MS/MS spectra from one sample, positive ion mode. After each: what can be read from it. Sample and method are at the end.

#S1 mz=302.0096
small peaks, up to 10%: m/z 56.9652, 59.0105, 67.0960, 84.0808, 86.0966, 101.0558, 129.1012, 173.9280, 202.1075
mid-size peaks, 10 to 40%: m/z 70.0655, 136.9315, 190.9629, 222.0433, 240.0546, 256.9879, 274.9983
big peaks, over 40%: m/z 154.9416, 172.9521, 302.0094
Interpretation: Reads as metal adduct ion. Observed at 0.5 min.

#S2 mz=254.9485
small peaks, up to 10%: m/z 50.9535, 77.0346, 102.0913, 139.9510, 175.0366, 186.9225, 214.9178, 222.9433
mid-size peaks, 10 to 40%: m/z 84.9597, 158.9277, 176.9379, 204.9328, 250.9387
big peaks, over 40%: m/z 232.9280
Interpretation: Reads as inorganic or metal-containing ion. Observed at 2.5 min.

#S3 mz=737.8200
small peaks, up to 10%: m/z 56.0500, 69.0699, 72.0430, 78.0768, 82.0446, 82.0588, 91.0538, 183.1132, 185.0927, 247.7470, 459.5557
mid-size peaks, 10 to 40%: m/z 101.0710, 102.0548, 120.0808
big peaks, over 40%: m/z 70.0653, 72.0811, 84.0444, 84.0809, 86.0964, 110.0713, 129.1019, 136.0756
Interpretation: Small ions: 136.0756 C8H10NO+, 120.0808 C8H10N+, 110.0713 C5H8N3+, 102.0548 C4H8NO2+, 101.0710 C4H9N2O+, 91.0538 C7H7+, 86.0964 C5H12N+, 84.0809 C5H10N+, 84.0444 C4H6NO+, 72.0811 C4H10N+, 70.0653 C4H8N+, 69.0699 C5H9+, 56.0500 C3H6N+. Commonly read as 136.0756 (tyrosine immonium), 120.0808 (phenylalanine immonium), 110.0713 (histidine immonium), though other structures fit. No confident formula. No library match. Observed at 4.6 min.

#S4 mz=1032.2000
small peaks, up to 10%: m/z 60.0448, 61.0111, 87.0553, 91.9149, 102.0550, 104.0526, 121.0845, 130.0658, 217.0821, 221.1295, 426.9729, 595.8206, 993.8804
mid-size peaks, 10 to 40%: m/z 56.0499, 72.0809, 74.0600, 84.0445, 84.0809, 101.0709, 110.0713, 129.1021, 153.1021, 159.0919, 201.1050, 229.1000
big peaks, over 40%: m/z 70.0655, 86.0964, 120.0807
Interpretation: Small ions: 159.0919 C10H11N2+, 153.1021 C8H13N2O+, 129.1021 C6H13N2O+, 120.0807 C8H10N+, 110.0713 C5H8N3+, 101.0709 C4H9N2O+, 87.0553 C3H7N2O+, 86.0964 C5H12N+, 84.0809 C5H10N+, 84.0445 C4H6NO+, 74.0600 C3H8NO+, 72.0809 C4H10N+, 70.0655 C4H8N+, 56.0499 C3H6N+. Commonly read as 159.0919 (tryptophan immonium), 120.0807 (phenylalanine immonium), 110.0713 (histidine immonium), though other structures fit. No confident formula. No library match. Observed at 4.9 min.

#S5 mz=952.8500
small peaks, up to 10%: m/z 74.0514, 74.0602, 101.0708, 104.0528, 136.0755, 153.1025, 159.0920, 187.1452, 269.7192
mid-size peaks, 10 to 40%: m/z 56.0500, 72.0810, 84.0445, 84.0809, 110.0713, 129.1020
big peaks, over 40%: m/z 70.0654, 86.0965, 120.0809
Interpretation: Small ions: 159.0920 C10H11N2+, 153.1025 C8H13N2O+, 136.0755 C8H10NO+, 129.1020 C6H13N2O+, 120.0809 C8H10N+, 110.0713 C5H8N3+, 101.0708 C4H9N2O+, 86.0965 C5H12N+, 84.0809 C5H10N+, 84.0445 C4H6NO+, 74.0602 C3H8NO+, 72.0810 C4H10N+, 70.0654 C4H8N+, 56.0500 C3H6N+. Commonly read as 120.0809 (phenylalanine immonium), 110.0713 (histidine immonium), 86.0965 (leucine or isoleucine immonium), though other structures fit. No confident formula. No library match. Observed at 5.1 min.

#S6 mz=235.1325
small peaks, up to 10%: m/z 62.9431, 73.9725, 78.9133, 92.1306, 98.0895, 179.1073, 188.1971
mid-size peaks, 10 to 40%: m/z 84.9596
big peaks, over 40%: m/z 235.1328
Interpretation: Ion formula probably C14H19O3+. Another ion of the same compound would help confirm this. Observed at 5.4 min.

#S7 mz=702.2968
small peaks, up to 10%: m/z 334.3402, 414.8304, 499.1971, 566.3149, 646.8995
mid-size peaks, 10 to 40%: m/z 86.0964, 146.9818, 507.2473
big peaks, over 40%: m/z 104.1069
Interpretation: Small ions: 104.1069 C5H14NO+, 86.0964 C5H12N+. Commonly read as 104.1069 (choline), 86.0964 (leucine or isoleucine immonium), though other structures fit. No confident formula. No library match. Observed at 6.0 min.

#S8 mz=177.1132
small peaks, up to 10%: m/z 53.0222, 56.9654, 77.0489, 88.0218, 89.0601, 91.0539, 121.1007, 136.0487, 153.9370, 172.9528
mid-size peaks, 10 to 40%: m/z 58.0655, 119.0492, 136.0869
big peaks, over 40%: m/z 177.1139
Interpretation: Ion formula probably C9H13N4+. Another ion of the same compound would help confirm this. Observed at 6.3 min.

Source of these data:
Species: Mus musculus
Mass spectrometer: Q Exactive
Preparation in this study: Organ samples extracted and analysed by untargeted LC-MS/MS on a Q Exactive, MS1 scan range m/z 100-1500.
Material: brain
Sex: female
Project: ABX 3D Mouse Plates 22-28
Accession: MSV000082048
